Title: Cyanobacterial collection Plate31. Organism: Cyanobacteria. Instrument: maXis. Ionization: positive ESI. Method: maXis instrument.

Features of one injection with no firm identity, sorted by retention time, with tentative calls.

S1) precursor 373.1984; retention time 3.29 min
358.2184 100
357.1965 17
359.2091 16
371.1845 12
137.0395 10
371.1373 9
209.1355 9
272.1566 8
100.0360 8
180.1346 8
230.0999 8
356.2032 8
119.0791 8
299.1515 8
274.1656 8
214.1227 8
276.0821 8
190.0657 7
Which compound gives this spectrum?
Tentative composition C20H30NaO5+. Much of the strong signal is not assigned to this ion.

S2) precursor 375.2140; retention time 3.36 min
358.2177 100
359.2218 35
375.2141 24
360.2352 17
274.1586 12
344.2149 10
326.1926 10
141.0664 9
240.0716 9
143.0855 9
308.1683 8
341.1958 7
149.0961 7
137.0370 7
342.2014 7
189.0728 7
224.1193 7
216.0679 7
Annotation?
Tentative composition C20H32NaO5+. Much of the strong signal is not assigned to this ion.

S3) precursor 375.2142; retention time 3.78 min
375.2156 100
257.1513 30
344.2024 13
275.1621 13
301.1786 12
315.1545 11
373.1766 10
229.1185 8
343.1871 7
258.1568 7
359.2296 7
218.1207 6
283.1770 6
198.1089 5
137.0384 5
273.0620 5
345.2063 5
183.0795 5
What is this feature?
Tentative composition C20H32NaO5+.

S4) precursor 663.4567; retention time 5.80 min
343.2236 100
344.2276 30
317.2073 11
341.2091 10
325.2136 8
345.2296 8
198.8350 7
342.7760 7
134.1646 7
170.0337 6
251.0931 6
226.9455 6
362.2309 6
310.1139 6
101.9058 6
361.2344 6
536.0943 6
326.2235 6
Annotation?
Tentative composition C40H64NaO6+.
Peak assignments: 317.2073 = C18H30NaO3+; 251.0931 = C13H15O5+

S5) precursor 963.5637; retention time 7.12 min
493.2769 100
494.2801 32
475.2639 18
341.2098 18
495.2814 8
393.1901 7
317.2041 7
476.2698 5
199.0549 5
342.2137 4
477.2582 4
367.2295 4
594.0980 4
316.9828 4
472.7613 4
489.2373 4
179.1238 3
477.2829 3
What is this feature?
Tentative composition C50H84NaO16+.

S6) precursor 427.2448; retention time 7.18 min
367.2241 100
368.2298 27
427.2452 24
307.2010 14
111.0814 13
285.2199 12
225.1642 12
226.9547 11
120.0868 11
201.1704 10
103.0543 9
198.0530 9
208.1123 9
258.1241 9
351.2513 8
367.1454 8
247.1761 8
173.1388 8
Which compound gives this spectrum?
Tentative composition C24H36NaO5+.
Peak assignments: 427.2452 = C24H36NaO5+ (precursor); 367.2241 = C22H32NaO3+; 307.2010 = C20H28NaO+; 225.1642 = C17H21+; 111.0814 = C7H11O+; 103.0543 = C8H7+

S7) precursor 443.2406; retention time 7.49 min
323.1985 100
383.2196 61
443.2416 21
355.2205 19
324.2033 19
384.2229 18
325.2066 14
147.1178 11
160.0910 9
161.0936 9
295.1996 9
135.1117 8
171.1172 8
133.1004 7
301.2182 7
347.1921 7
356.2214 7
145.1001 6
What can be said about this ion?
Tentative composition C24H36NaO6+.
Peak assignments: 443.2416 = C24H36NaO6+ (precursor); 383.2196 = C22H32NaO4+; 301.2182 = C20H29O2+; 171.1172 = C13H15+; 161.0936 = C9H14NaO+; 147.1178 = C11H15+; 133.1004 = C10H13+

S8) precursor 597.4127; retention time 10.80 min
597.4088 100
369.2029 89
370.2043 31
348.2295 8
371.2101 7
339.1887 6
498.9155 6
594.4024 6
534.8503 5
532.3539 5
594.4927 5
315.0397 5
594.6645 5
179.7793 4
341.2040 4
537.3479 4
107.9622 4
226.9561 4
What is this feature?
Tentative composition C35H58NaO6+.
Peak assignments: 597.4088 = C35H58NaO6+ (precursor); 369.2029 = C21H30NaO4+

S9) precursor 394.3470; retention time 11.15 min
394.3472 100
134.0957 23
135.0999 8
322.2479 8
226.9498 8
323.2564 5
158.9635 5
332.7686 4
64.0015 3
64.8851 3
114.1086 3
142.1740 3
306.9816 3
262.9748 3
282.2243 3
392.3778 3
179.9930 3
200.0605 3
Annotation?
Tentative composition C28H44N+. This spectrum alone may not be enough to confirm it.

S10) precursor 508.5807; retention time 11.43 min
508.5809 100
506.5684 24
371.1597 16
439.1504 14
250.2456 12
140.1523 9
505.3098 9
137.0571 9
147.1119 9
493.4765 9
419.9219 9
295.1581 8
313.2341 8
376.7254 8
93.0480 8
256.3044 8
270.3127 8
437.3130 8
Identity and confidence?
Tentative composition C35H74N+.
